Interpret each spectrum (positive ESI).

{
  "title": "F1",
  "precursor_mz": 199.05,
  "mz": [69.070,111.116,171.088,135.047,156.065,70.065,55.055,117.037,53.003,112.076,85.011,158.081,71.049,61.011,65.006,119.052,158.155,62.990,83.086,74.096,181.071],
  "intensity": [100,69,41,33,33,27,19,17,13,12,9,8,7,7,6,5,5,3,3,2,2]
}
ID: Low-mass fragments fit 71.049 C4H7O+, 69.070 C5H9+. It comes off at 8.0 min.

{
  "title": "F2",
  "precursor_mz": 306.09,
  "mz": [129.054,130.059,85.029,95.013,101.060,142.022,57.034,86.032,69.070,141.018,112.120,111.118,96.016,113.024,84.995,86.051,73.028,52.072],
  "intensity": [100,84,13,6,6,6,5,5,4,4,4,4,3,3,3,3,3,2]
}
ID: Low-mass fragments fit 101.060 C5H9O2+, 95.013 C5H3O2+, 85.029 C4H5O2+, 57.034 C3H5O+. It comes off at 8.1 min.

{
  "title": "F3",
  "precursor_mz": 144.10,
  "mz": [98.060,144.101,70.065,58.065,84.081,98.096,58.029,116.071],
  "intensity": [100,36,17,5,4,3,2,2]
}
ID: Low-mass fragments fit 98.060 C5H8NO+, 70.065 C4H8N+, 58.065 C3H8N+. It comes off at 8.3 min.

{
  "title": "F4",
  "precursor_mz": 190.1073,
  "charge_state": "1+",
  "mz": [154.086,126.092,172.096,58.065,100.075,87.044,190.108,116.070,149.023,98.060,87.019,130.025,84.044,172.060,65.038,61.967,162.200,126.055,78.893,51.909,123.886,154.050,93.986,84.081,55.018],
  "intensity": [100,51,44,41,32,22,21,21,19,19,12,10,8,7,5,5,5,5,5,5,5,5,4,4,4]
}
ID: Low-mass fragments fit 126.092 C7H12NO+, 100.075 C5H10NO+, 98.060 C5H8NO+, 87.044 C4H7O2+, 84.044 C4H6NO+, 58.065 C3H8N+. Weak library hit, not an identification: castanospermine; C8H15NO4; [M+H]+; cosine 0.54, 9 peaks. It comes off at 8.3 min.

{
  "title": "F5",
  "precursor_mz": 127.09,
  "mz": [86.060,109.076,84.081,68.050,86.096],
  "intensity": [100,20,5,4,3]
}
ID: Not annotated. It comes off at 8.4 min.

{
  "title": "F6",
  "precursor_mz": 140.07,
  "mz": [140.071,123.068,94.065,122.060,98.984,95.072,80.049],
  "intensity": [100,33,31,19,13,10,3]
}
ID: Low-mass fragments fit 122.060 C7H8NO+, 94.065 C6H8N+, 80.049 C5H6N+. It comes off at 8.5 min.

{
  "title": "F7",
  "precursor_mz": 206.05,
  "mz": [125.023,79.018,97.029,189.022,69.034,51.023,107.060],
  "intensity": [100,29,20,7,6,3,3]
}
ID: Low-mass fragments fit 97.029 C5H5O2+, 69.034 C4H5O+. It comes off at 8.6 min.

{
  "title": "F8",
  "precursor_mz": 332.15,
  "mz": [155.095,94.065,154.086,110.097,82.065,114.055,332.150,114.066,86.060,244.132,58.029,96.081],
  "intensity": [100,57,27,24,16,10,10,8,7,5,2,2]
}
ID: Low-mass fragments fit 154.086 C8H12NO2+, 114.055 C5H8NO2+, 94.065 C6H8N+, 86.060 C4H8NO+, 82.065 C5H8N+. It comes off at 9.2 min.

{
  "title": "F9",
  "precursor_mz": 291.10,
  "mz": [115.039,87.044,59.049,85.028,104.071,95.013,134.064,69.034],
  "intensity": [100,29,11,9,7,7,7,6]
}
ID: Low-mass fragments fit 115.039 C5H7O3+, 95.013 C5H3O2+, 87.044 C4H7O2+, 69.034 C4H5O+, 59.049 C3H7O+. It comes off at 9.4 min.

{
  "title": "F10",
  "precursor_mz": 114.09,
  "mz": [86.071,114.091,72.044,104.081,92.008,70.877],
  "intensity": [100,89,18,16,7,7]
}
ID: Low-mass fragments fit 86.071 C3H8N3+, 72.044 C3H6NO+. It comes off at 9.6 min.

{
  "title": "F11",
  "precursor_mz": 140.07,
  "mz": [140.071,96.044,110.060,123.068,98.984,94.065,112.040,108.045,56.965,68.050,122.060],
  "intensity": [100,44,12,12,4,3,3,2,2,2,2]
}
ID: Low-mass fragments fit 112.040 C5H6NO2+, 110.060 C6H8NO+, 96.044 C5H6NO+, 94.065 C6H8N+. It comes off at 9.6 min.

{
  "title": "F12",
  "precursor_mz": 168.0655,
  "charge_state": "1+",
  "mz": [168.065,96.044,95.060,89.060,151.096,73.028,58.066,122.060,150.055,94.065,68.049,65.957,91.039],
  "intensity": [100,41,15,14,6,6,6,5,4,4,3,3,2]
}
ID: Low-mass fragments fit 122.060 C7H8NO+, 96.044 C5H6NO+, 95.060 C5H7N2+, 94.065 C6H8N+, 89.060 C4H9O2+, 73.028 C3H5O2+, 68.049 C4H6N+, 58.066 C3H8N+. It comes off at 9.7 min.

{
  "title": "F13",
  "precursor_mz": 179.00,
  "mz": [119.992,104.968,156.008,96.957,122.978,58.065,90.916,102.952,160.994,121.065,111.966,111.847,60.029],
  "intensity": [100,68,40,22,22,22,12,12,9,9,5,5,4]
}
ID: No annotation. It comes off at 9.8 min.

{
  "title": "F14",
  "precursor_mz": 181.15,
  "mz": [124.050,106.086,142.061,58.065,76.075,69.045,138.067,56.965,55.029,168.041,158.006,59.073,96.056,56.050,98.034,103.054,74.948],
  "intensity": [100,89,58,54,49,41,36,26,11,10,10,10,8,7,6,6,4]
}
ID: Unassigned. It comes off at 9.8 min.

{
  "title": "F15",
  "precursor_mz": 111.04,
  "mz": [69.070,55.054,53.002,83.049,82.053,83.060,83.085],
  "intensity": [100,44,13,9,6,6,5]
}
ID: Low-mass fragments fit 55.054 C4H7+. It comes off at 9.9 min.

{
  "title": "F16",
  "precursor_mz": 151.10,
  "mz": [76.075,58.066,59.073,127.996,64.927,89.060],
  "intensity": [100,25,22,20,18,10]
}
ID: Low-mass fragments fit 58.066 C3H8N+. It comes off at 9.9 min.

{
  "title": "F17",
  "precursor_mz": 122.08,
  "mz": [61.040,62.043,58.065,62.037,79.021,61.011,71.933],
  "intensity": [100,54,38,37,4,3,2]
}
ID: Low-mass fragments fit 58.065 C3H8N+. It comes off at 10.0 min.

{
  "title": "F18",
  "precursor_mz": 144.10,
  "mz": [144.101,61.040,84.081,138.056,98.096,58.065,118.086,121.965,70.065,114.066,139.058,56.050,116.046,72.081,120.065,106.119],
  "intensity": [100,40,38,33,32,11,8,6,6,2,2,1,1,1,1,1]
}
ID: Low-mass fragments fit 118.086 C5H12NO2+, 98.096 C6H12N+, 70.065 C4H8N+. It comes off at 10.1 min.

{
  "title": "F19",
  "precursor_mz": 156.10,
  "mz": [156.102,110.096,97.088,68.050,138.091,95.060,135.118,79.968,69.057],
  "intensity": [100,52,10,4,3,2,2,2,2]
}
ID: Low-mass fragments fit 138.091 C8H12NO+. It comes off at 10.1 min.

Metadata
Species: Homo sapiens
MS platform: Q Exactive
Sample: method: pHILIC, Q Exactive, positive mode MS/MS; extract: chloroform/methanol/water (1:3:1); smoking: NonSmoker; material: urine; clinical group: resistant hypertension patients
Dataset: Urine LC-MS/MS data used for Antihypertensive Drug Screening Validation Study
